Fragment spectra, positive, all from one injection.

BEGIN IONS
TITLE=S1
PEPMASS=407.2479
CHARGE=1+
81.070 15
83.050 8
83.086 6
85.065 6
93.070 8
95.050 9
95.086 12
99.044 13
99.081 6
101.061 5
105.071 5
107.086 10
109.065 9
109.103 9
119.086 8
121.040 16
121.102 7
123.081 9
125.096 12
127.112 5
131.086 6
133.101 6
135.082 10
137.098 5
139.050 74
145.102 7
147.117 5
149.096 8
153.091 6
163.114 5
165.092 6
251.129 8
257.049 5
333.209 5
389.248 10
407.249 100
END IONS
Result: Low-mass fragments fit 147.117 C11H15+, 145.102 C11H13+, 139.050 C6H7N2O2+, 133.101 C10H13+, 131.086 C10H11+, 121.102 C9H13+, 119.086 C9H11+, 109.065 C7H9O+, 107.086 C8H11+, 99.081 C6H11O+, 99.044 C5H7O2+, 95.086 C7H11+, 95.050 C6H7O+, 93.070 C7H9+, 85.065 C5H9O+, 83.086 C6H11+, 83.050 C5H7O+, 81.070 C6H9+. No formula scored well. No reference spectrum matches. Retention 255 s.

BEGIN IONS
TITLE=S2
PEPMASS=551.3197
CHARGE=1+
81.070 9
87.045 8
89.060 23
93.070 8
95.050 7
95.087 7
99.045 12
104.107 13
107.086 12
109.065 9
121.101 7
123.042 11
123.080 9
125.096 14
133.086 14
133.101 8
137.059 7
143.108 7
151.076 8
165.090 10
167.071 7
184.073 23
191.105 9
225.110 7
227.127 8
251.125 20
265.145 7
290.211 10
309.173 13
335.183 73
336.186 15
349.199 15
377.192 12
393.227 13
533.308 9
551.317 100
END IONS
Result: Mass differences fit H2O to 533.308. Low-mass fragments fit 167.071 C9H11O3+, 133.101 C10H13+, 125.096 C8H13O+, 121.101 C9H13+, 109.065 C7H9O+, 107.086 C8H11+, 104.107 C5H14NO+, 99.045 C5H7O2+, 95.050 C6H7O+, 93.070 C7H9+, 89.060 C4H9O2+, 87.045 C4H7O2+, 81.070 C6H9+. Commonly read as 104.107 (choline), 89.060 (polyethylene glycol unit), though other structures fit. No formula scored well. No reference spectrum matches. Retention 251 s.

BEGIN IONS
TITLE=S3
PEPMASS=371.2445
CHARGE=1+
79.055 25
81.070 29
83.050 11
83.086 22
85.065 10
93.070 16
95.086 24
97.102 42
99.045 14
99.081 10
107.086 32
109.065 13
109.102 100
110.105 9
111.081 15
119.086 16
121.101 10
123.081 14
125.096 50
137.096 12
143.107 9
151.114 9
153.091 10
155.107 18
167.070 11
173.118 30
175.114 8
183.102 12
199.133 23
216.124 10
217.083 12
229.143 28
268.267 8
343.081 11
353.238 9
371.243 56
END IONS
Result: Low-mass fragments fit 173.118 C9H17O3+, 137.096 C9H13O+, 125.096 C8H13O+, 123.081 C8H11O+, 121.101 C9H13+, 119.086 C9H11+, 111.081 C7H11O+, 109.102 C8H13+, 109.065 C7H9O+, 107.086 C8H11+, 99.081 C6H11O+, 99.045 C5H7O2+, 97.102 C7H13+, 95.086 C7H11+, 93.070 C7H9+, 85.065 C5H9O+, 83.086 C6H11+, 83.050 C5H7O+, 81.070 C6H9+, 79.055 C6H7+. Ranked ion formulas (unconfirmed): C20H35O6+ 0.40. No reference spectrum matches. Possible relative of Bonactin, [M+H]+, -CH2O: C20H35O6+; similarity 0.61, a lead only. Retention 246 s.

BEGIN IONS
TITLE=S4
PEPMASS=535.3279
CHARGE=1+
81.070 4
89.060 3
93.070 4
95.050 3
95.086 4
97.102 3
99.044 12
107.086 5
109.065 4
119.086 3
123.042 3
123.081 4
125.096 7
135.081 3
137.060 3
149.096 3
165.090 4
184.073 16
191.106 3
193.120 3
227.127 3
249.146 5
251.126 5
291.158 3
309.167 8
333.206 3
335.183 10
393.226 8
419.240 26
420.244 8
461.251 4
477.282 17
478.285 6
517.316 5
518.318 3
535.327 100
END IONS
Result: Mass differences fit H2O to 517.316. Low-mass fragments fit 149.096 C10H13O+, 135.081 C9H11O+, 125.096 C8H13O+, 123.081 C8H11O+, 119.086 C9H11+, 109.065 C7H9O+, 107.086 C8H11+, 99.044 C5H7O2+, 97.102 C7H13+, 95.086 C7H11+, 95.050 C6H7O+, 93.070 C7H9+, 89.060 C4H9O2+, 81.070 C6H9+. No formula scored well. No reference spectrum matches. Retention 254 s.

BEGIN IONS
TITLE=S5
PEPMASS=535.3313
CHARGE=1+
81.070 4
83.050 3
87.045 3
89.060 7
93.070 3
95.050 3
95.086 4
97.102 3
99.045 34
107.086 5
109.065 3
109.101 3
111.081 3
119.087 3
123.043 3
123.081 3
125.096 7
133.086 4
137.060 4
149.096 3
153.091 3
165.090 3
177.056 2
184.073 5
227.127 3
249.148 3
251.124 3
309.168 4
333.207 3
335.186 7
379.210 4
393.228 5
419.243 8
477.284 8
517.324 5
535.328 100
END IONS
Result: Low-mass fragments fit 149.096 C10H13O+, 125.096 C8H13O+, 123.081 C8H11O+, 111.081 C7H11O+, 109.101 C8H13+, 109.065 C7H9O+, 107.086 C8H11+, 99.045 C5H7O2+, 95.086 C7H11+, 93.070 C7H9+, 89.060 C4H9O2+, 83.050 C5H7O+, 81.070 C6H9+. Commonly read as 89.060 (polyethylene glycol unit), though other structures fit. No formula scored well. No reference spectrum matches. Retention 249 s.

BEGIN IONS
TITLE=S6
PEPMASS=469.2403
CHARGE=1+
81.070 18 C6H9+
83.050 7 C5H7O+
83.086 16 C6H11+
91.055 8 C7H7+
93.070 12 C7H9+
95.086 9 C7H11+
97.102 33 C7H13+
99.044 13 C5H7O2+
105.070 10 C8H9+
107.086 23 C8H11+
109.066 9
109.102 10 C8H13+
111.081 10 C7H11O+
119.086 8 C9H11+
121.065 8 C8H9O+
121.101 9 C9H13+
123.081 9 C8H11O+
125.096 50 C8H13O+
133.101 27 C10H13+
135.080 9 C9H11O+
149.096 8 C10H13O+
151.114 10
153.093 8
155.070 8 C8H11O3+
161.096 17 C11H13O+
165.091 7 C10H13O2+
179.107 11 C11H15O2+
183.102 7 C10H15O3+
189.094 10
189.115 35
209.120 7
225.111 15 C10H18NaO4+
227.128 26 C12H19O4+
281.141 8
453.175 16
469.240 100 precursor
END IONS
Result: Best ion formula, uncertain: C22H38NaO9+. Retention 251 s.

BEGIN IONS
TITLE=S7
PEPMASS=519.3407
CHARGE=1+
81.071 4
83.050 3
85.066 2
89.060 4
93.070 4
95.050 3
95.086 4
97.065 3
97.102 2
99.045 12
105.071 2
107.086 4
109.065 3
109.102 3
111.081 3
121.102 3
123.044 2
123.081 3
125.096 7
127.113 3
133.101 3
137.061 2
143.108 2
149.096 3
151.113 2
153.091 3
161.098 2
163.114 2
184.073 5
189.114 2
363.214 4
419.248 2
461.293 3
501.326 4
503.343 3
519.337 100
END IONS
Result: Low-mass fragments fit 133.101 C10H13+, 125.096 C8H13O+, 123.081 C8H11O+, 111.081 C7H11O+, 109.102 C8H13+, 109.065 C7H9O+, 107.086 C8H11+, 99.045 C5H7O2+, 97.065 C6H9O+, 95.086 C7H11+, 95.050 C6H7O+, 93.070 C7H9+, 89.060 C4H9O2+, 83.050 C5H7O+, 81.071 C6H9+. Commonly read as 89.060 (polyethylene glycol unit), though other structures fit. No formula scored well. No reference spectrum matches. Retention 256 s.

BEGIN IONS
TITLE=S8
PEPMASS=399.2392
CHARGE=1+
79.055 12 C6H7+
81.071 32 C6H9+
83.086 38 C6H11+
85.065 11 C5H9O+
93.070 21 C7H9+
95.049 13 C6H7O+
95.086 25 C7H11+
97.065 11 C6H9O+
97.102 61 C7H13+
99.045 39 C5H7O2+
107.086 31 C8H11+
109.065 12 C7H9O+
109.102 100 C8H13+
110.105 11
111.081 25 C7H11O+
119.086 16 C9H11+
121.101 17 C9H13+
123.081 14 C8H11O+
123.117 14 C9H15+
125.096 88 C8H13O+
133.101 13 C10H13+
135.081 13 C9H11O+
137.096 15 C9H13O+
153.091 17 C9H13O2+
155.106 18 C9H15O2+
167.070 17 C9H11O3+
167.106 11 C10H15O2+
171.103 14 C9H15O3+
173.118 24 C9H17O3+
189.112 65 C9H17O4+
227.128 46 C12H19O4+
245.136 13
273.184 11 C18H25O2+
330.109 11
383.246 13
399.240 82 precursor
END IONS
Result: Ion C21H35O7+, likely [M+H]+ of C21H34O7; structure open. Retention 253 s.

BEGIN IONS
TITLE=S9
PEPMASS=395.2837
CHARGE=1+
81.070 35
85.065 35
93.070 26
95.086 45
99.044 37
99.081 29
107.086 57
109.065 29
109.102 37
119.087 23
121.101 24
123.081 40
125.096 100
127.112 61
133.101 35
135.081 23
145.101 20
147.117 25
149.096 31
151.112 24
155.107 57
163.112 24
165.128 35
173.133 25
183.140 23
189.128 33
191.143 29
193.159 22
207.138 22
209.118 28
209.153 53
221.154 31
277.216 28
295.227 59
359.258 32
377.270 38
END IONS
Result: Low-mass fragments fit 173.133 C13H17+, 155.107 C9H15O2+, 147.117 C11H15+, 145.101 C11H13+, 133.101 C10H13+, 127.112 C8H15O+, 125.096 C8H13O+, 123.081 C8H11O+, 121.101 C9H13+, 109.102 C8H13+, 109.065 C7H9O+, 107.086 C8H11+, 99.081 C6H11O+, 99.044 C5H7O2+, 95.086 C7H11+, 93.070 C7H9+, 85.065 C5H9O+, 81.070 C6H9+. No formula scored well. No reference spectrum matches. Retention 252 s.

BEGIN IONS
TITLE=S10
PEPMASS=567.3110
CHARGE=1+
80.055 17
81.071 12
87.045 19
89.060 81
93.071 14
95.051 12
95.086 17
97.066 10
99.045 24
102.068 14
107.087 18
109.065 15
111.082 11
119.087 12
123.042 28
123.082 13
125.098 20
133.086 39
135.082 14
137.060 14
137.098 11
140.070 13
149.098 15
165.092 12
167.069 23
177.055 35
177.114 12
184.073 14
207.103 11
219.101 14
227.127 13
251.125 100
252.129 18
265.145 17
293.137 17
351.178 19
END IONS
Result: Low-mass fragments fit 109.065 C7H9O+, 99.045 C5H7O2+, 95.086 C7H11+, 89.060 C4H9O2+, 87.045 C4H7O2+. Commonly read as 89.060 (polyethylene glycol unit), though other structures fit. No formula scored well. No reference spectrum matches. Retention 248 s.

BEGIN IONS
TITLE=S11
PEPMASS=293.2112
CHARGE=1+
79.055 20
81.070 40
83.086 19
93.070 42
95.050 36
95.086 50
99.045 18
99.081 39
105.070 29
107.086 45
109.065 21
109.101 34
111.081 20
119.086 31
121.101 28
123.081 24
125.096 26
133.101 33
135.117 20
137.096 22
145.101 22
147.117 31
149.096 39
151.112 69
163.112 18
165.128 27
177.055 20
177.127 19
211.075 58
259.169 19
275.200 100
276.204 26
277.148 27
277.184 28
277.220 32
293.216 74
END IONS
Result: Mass differences fit H2O to 275.200. Low-mass fragments fit 147.117 C11H15+, 145.101 C11H13+, 135.117 C10H15+, 133.101 C10H13+, 125.096 C8H13O+, 123.081 C8H11O+, 121.101 C9H13+, 119.086 C9H11+, 111.081 C7H11O+, 109.101 C8H13+, 109.065 C7H9O+, 107.086 C8H11+, 105.070 C8H9+, 99.081 C6H11O+, 99.045 C5H7O2+, 95.086 C7H11+, 95.050 C6H7O+, 93.070 C7H9+, 83.086 C6H11+, 81.070 C6H9+, 79.055 C6H7+. No formula scored well. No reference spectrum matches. Retention 255 s.

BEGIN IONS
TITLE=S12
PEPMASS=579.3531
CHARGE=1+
81.070 6 C6H9+
83.050 5 C5H7O+
87.045 7 C4H7O2+
89.060 19
93.070 5 C7H9+
95.050 5 C6H7O+
95.086 5 C7H11+
97.065 7 C6H9O+
97.102 8 C7H13+
99.045 21 C5H7O2+
107.086 6 C8H11+
109.065 5 C7H9O+
123.042 5
123.081 5 C8H11O+
125.096 13 C8H13O+
133.086 12
139.076 4 C8H11O2+
143.107 4 C8H15O2+
149.097 4 C10H13O+
153.091 4 C9H13O2+
167.071 4 C9H11O3+
177.113 4
189.113 5 C9H17O4+
193.122 4 C12H17O2+
363.214 8
379.208 5
387.237 6 C20H35O7+
388.241 4
421.258 4 C24H37O6+
437.252 10 C24H37O7+
438.258 4
463.268 14 C26H39O7+
464.269 5
521.309 9 C29H45O8+
561.342 5 C32H49O8+
579.352 100 precursor
END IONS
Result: Best ion formula, uncertain: C32H51O9+. This scan alone may not settle the call. Retention 252 s.

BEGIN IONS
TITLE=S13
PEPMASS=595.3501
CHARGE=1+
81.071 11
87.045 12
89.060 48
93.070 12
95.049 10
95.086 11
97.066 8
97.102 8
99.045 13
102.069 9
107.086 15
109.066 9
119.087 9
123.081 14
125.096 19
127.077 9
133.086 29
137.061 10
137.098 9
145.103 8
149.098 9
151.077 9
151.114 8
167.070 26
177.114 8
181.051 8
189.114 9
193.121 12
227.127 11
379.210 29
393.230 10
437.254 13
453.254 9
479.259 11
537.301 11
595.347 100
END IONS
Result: Low-mass fragments fit 123.081 C8H11O+, 107.086 C8H11+, 99.045 C5H7O2+, 95.086 C7H11+, 95.049 C6H7O+, 93.070 C7H9+, 89.060 C4H9O2+, 87.045 C4H7O2+, 81.071 C6H9+. Commonly read as 89.060 (polyethylene glycol unit), though other structures fit. No formula scored well. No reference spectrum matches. Retention 247 s.

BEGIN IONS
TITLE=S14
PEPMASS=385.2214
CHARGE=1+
79.055 10 C6H7+
81.071 20 C6H9+
83.050 9 C5H7O+
83.086 33 C6H11+
85.065 8 C5H9O+
93.070 16 C7H9+
95.050 8 C6H7O+
95.086 100 C7H11+
96.089 10
97.065 10 C6H9O+
97.102 37 C7H13+
99.044 28 C5H7O2+
107.086 24 C8H11+
109.065 9 C7H9O+
109.101 28 C8H13+
111.081 19 C7H11O+
119.086 10 C9H11+
121.101 9 C9H13+
123.081 11 C8H11O+
125.096 57 C8H13O+
133.102 9 C10H13+
135.080 11 C9H11O+
137.060 17 C8H9O2+
141.091 9 C8H13O2+
159.104 13
165.091 9 C10H13O2+
167.071 13 C9H11O3+
167.107 9 C10H15O2+
171.102 8 C9H15O3+
175.097 17 C8H15O4+
179.107 9 C11H15O2+
189.112 41 C9H17O4+
213.112 12 C11H17O4+
227.128 26 C12H19O4+
233.118 10
385.222 66 precursor
END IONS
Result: Best ion formula, uncertain: C20H33O7+. This ion alone may not settle the call. Retention 247 s.

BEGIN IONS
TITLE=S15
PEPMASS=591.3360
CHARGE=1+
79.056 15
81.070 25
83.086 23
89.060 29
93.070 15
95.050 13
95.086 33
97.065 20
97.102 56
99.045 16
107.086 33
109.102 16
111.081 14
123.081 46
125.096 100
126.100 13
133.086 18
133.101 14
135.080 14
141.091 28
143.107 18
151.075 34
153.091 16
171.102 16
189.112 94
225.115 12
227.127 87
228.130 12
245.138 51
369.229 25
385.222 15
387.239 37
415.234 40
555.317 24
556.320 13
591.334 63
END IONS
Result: Mass differences fit 2 H2O to 555.317. Ranked ion formulas (unconfirmed): C29H51O12+ 0.53. If right, neutral C29H50O12, [M+H]+. Under C29H51O12+: fragments: 555.317 C29H47O10+, 415.234 C21H35O8+, 387.239 C20H35O7+, 385.222 C20H33O7+, 369.229 C20H33O6+, 245.138 C12H21O5+, 227.127 C12H19O4+, 189.112 C9H17O4+, 171.102 C9H15O3+, 153.091 C9H13O2+, 151.075 C9H11O2+, 143.107 C8H15O2+, 141.091 C8H13O2+, 135.080 C9H11O+, 133.101 C10H13+, 133.086 C6H13O3+, 125.096 C8H13O+, 123.081 C8H11O+, 111.081 C7H11O+, 109.102 C8H13+, 107.086 C8H11+, 99.045 C5H7O2+, 97.102 C7H13+, 97.065 C6H9O+, 95.086 C7H11+, 95.050 C6H7O+, 93.070 C7H9+, 89.060 C4H9O2+, 83.086 C6H11+, 81.070 C6H9+. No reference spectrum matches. Retention 257 s.

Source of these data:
Sample origin: Homo sapiens
MS platform: Q Exactive
Preparation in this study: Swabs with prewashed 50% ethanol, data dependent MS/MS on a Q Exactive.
Extract: 50% ethanol swab
Material: skin or object surface swab
Data set: MS Group 4 Person 4.1 through 4.4
